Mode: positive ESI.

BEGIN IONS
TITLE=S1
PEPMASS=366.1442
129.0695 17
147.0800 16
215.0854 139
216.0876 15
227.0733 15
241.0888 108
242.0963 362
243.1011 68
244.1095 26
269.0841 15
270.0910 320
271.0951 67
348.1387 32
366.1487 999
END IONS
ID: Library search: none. Candidate ion formulas, none certain: C17H24N3O4S+ (98% of fragment height); C25H20NO2+ (94% of fragment height). It comes off at 468 s.

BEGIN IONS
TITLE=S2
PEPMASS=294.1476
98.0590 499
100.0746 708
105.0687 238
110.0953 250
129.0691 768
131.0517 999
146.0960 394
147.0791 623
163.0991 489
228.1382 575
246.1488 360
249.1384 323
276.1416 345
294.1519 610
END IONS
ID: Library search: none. Candidate ion formulas, none certain: C16H24NO2S+ (95% of fragment height). It comes off at 438 s.

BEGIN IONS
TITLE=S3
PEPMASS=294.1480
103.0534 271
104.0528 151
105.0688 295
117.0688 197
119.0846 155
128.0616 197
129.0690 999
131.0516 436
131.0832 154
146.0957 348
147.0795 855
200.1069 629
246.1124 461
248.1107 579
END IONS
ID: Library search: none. Candidate ion formulas, none certain: C16H24NO2S+ (90% of fragment height). It comes off at 426 s.

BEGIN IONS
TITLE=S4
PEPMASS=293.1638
104.0508 311 C7H6N+
105.0328 283 C7H5O+
108.0797 747 C7H10N+
116.0484 569 C8H6N+
120.0801 520 C8H10N+
123.0902 489 C7H11N2+
129.0693 923
130.0676 638
131.0852 292 C10H11+
134.0962 365 C9H12N+
146.0949 742 C10H12N+
184.1048 441
210.1275 999 C15H16N+ loss of C4H5NO
228.1376 445 C15H18NO+ loss of C4H3N
END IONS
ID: Best ion formula, uncertain: C19H21N2O+. Confidence 0.55. It comes off at 332 s.

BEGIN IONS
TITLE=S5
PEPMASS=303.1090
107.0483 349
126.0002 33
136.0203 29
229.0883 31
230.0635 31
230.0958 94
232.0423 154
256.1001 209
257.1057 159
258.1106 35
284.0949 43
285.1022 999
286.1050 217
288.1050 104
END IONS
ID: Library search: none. Candidate ion formulas, none certain: C19H15N2O2+ (71% of fragment height). Top candidate: [M+H]+ of C19H14N2O2. Under C19H15N2O2+: fragment formulas: 285.1022 C19H13N2O+, 257.1057 C18H13N2+, 230.0958 C17H12N+, 107.0483 C7H7O+. Neutral losses: CH2O2 to 257.1057. It comes off at 480 s.

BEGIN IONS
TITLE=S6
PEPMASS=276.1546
103.0533 140 C8H7+
105.0689 972 C8H9+
112.1112 108 C7H14N+
119.0847 243 C9H11+
124.0750 759 C7H10NO+
128.0617 174
129.0692 999
130.0705 110
131.0725 179
139.0985 534
146.0959 354 C10H12N+
147.0799 618 C10H11O+
156.1013 101 C8H14NO2+
230.1538 318 C15H20NO+ loss of CH2O2
END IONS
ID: Likely formula C16H21NO3 ([M+H]+, ion C16H22NO3+). Confidence 0.75. It comes off at 482 s.

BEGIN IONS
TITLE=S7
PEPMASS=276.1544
103.0532 128 C8H7+
105.0688 868 C8H9+
117.0688 77 C9H9+
119.0847 249 C9H11+
124.0749 747 C7H10NO+
128.0614 201
129.0691 999
130.0715 104
131.0727 117
139.0986 242
146.0958 233 C10H12N+
147.0798 593 C10H11O+
156.1015 96 C8H14NO2+
230.1538 323 C15H20NO+ loss of CH2O2
END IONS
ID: Likely formula C16H21NO3 ([M+H]+, ion C16H22NO3+). Confidence 0.75. It comes off at 471 s.

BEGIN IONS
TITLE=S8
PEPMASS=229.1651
95.0593 188 C5H7N2+
105.0690 21
121.0752 307 C7H9N2+
122.0813 39
123.0908 20
136.0990 167
151.1225 262 C9H15N2+ loss of C6H6
152.1261 27
173.1074 87 C11H13N2+ loss of C4H8
199.1228 999 C13H15N2+ loss of C2H6
200.1295 422
201.1335 51
END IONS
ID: Best ion formula, uncertain: C15H21N2+. Confidence 0.68. It comes off at 332 s.

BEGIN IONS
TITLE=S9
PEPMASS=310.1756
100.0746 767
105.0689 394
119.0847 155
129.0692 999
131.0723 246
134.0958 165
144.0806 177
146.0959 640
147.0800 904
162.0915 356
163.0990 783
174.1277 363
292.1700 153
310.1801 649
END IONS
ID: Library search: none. Candidate ion formulas, none certain: C20H24NO2+ (94% of fragment height); C13H29NO5P+ (91% of fragment height). It comes off at 498 s.

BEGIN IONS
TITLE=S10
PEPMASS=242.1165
117.0685 175 C9H9+
120.0801 235 C8H10N+
129.0690 234
141.0689 211 C11H9+
143.0728 215
156.0802 211 C11H10N+ loss of C4H6O2
158.0968 171 C11H12N+ loss of C4H4O2
172.0769 293
184.0767 278 C12H10NO+ loss of C3H6O
185.0832 369
186.0913 758 C12H12NO+ loss of C3H4O
198.0911 229 C13H12NO+ loss of C2H4O
226.1227 365
228.1382 999
END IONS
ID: Best ion formula, uncertain: C15H16NO2+. Confidence 0.69. It comes off at 416 s.

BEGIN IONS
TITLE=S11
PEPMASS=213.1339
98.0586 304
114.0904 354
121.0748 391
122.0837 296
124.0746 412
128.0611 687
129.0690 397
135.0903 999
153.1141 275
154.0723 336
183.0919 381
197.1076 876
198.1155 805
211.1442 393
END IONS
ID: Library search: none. No confident formula. Neutral losses: C2H4O2 to 153.1141. It comes off at 495 s.

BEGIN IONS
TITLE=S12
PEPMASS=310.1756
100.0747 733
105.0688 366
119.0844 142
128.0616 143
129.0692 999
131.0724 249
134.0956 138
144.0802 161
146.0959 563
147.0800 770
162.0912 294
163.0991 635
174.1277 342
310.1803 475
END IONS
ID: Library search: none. Candidate ion formulas, none certain: C20H24NO2+ (97% of fragment height); C13H29NO5P+ (93% of fragment height). It comes off at 497 s.

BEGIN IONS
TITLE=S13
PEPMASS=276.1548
103.0533 144 C8H7+
105.0688 943 C8H9+
112.1112 126 C7H14N+
119.0847 264 C9H11+
124.0750 714 C7H10NO+
128.0618 166
129.0693 999
130.0715 98
131.0727 137
139.0986 595
146.0961 308 C10H12N+
147.0800 689 C10H11O+
156.1016 136 C8H14NO2+
230.1539 319 C15H20NO+ loss of CH2O2
END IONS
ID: Likely formula C16H21NO3 ([M+H]+, ion C16H22NO3+). Confidence 0.75. It comes off at 460 s.

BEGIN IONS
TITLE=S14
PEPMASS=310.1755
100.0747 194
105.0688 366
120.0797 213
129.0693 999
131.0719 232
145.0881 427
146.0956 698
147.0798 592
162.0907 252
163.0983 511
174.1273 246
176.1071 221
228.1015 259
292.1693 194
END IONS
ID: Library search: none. Candidate ion formulas, none certain: C20H24NO2+ (93% of fragment height). It comes off at 489 s.

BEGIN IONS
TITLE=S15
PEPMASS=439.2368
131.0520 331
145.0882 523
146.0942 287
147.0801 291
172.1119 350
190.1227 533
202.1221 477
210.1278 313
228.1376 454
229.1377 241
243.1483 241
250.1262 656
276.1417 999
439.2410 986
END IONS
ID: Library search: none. Candidate ion formulas, none certain: C26H35N2O2S+ (100% of fragment height). It comes off at 465 s.

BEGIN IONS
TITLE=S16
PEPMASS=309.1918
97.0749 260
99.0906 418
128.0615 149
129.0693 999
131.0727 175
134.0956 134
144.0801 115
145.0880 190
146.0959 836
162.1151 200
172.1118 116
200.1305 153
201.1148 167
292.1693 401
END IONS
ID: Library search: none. Candidate ion formulas, none certain: C20H25N2O+ (93% of fragment height). Low-mass fragments fit 99.0906 C5H11N2+. It comes off at 397 s.

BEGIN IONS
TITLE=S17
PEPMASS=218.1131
95.0230 290
100.0746 764 C5H10NO+
103.0535 316 C8H7+
105.0328 999 C7H5O+
112.0751 766 C6H10NO+
117.0682 334 C9H9+
118.0642 811 C8H8N+
119.0482 393 C8H7O+ loss of C5H9NO
129.0691 330
130.0650 285 C9H8N+ loss of C4H8O2
144.0803 344
156.0797 281 C11H10N+ loss of C2H6O2
174.0914 823 C11H12NO+ loss of C2H4O
200.1072 614 C13H14NO+ loss of H2O
END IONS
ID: Likely formula C13H15NO2 ([M+H]+, ion C13H16NO2+). Confidence 0.75. It comes off at 343 s.

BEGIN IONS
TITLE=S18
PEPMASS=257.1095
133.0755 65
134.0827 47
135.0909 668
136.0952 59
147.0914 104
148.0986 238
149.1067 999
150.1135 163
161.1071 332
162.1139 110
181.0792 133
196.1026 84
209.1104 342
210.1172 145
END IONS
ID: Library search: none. Candidate ion formulas, none certain: C15H17N2S+ (87% of fragment height); C11H17N2O5+ (92% of fragment height). Top candidate: [M+H]+ of C15H16N2S. Under C15H17N2S+: main product ions: 181.0792 C9H13N2S+, 161.1071 C10H13N2+, 149.1067 C9H13N2+, 147.0914 C9H11N2+, 135.0909 C8H11N2+, 133.0755 C8H9N2+. It comes off at 474 s.

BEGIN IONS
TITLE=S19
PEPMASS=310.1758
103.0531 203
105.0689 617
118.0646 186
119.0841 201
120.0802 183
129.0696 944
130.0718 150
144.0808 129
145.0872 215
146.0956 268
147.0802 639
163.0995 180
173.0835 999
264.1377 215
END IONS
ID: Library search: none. Candidate ion formulas, none certain: C20H24NO2+ (93% of fragment height); C15H24N3O4+ (95% of fragment height); C13H29NO5P+ (91% of fragment height). Top candidate: [M+H]+ of C20H23NO2. Under C20H24NO2+: main product ions: 264.1377 C18H18NO+, 147.0802 C10H11O+, 146.0956 C10H12N+, 120.0802 C8H10N+, 119.0841 C9H11+, 118.0646 C8H8N+, 105.0689 C8H9+, 103.0531 C8H7+. It comes off at 492 s.

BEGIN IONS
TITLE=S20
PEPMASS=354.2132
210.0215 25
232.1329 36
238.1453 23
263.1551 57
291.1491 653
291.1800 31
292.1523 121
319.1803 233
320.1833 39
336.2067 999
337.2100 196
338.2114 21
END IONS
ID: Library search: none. Candidate ion formulas, none certain: C21H28N3O2+ (89% of fragment height). It comes off at 342 s.

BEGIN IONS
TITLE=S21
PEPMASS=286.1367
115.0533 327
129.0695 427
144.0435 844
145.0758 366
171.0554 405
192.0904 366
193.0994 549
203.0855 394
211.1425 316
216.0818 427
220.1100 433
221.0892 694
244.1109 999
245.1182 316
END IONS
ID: Best ion formula, uncertain: C15H21NNaO3+. Another ion of the same compound would help confirm this. It comes off at 469 s.

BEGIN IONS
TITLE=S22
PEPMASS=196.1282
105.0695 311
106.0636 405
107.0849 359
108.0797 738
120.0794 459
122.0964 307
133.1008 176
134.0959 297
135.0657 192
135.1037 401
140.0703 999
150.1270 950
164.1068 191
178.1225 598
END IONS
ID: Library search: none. No confident formula. It comes off at 449 s.

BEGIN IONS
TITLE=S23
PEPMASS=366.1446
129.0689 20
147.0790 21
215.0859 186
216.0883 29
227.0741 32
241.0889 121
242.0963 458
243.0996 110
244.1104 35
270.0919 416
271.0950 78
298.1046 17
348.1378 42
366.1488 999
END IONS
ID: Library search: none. Candidate ion formulas, none certain: C17H24N3O4S+ (97% of fragment height). It comes off at 466 s.

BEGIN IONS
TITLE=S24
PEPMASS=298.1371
98.0587 545
100.0743 428 C5H10NO+
115.0536 406 C9H7+
129.0692 999
131.0503 480
147.0804 371 C10H11O+
178.0828 541 C8H13NNaO2+
225.1371 680
228.1413 428
232.1112 371
252.1600 672
294.1468 384
295.2153 894
296.2217 737
END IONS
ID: Best ion formula, uncertain: C16H21NNaO3+. Another ion of the same compound would help confirm this. Confidence 0.74. It comes off at 461 s.

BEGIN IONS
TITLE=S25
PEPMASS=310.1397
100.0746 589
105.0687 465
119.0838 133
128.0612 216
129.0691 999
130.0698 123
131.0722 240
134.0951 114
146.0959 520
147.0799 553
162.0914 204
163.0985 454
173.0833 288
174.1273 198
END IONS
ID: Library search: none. Candidate ion formulas, none certain: C19H20NO3+ (96% of fragment height); C14H20N3O5+ (93% of fragment height). Top candidate: [M+H]+ of C19H19NO3. Under C19H20NO3+: peaks explained: 174.1273 C12H16N+, 162.0914 C10H12NO+, 147.0799 C10H11O+, 146.0959 C10H12N+, 134.0951 C9H12N+, 119.0838 C9H11+, 105.0687 C8H9+, 100.0746 C5H10NO+. It comes off at 496 s.

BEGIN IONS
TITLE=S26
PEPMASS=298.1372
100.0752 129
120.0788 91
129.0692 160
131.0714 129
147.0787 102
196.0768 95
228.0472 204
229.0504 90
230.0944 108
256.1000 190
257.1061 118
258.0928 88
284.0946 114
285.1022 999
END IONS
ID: Best ion formula, uncertain: C16H21NNaO3+. Another ion of the same compound would help confirm this. Some main peaks are unassigned, so the spectrum may be mixed. It comes off at 481 s.

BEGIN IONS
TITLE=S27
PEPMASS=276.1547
103.0530 138 C8H7+
105.0688 883 C8H9+
119.0848 245 C9H11+
124.0750 756 C7H10NO+
128.0612 165
129.0692 999
130.0709 96
131.0729 108
139.0984 320
146.0958 253 C10H12N+
147.0798 698 C10H11O+
148.0840 78
156.1018 113 C8H14NO2+
230.1538 412 C15H20NO+ loss of CH2O2
END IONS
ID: Likely formula C16H21NO3 ([M+H]+, ion C16H22NO3+). Confidence 0.75. It comes off at 474 s.

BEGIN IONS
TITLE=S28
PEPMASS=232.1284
100.0746 999 C5H10NO+
103.0534 587 C8H7+
105.0692 371 C8H9+
108.0798 333 C7H10N+
126.0906 484 C7H12NO+
128.0614 384
129.0694 861
130.0655 359 C9H8N+
131.0724 251
146.0961 351 C10H12N+ loss of C4H6O2
156.0801 346 C11H10N+ loss of C3H8O2
199.1225 331
205.1697 229
229.1384 229
END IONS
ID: Likely formula C14H17NO2 ([M+H]+, ion C14H18NO2+). Confidence 0.76. It comes off at 369 s.

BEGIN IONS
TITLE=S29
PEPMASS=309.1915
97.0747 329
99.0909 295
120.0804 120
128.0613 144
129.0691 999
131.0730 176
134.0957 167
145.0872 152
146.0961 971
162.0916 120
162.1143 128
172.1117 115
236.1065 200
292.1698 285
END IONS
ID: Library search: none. Candidate ion formulas, none certain: C20H25N2O+ (93% of fragment height). Under C20H25N2O+: peaks explained: 292.1698 C20H22NO+, 236.1065 C16H14NO+, 172.1117 C12H14N+, 162.0916 C10H12NO+, 146.0961 C10H12N+, 134.0957 C9H12N+, 120.0804 C8H10N+, 99.0909 C5H11N2+, 97.0747 C5H9N2+. It comes off at 375 s.

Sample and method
Organism: Photorhabdus or Xenorhabdus
Mass spectrometer: impact
Preparation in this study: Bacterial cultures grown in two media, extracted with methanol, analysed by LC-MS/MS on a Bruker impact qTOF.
This injection: material: bacterial culture extract; extract: methanol; method: Bruker impact qTOF LC-MS/MS
Project: PhotoXeno Thai screen
MassIVE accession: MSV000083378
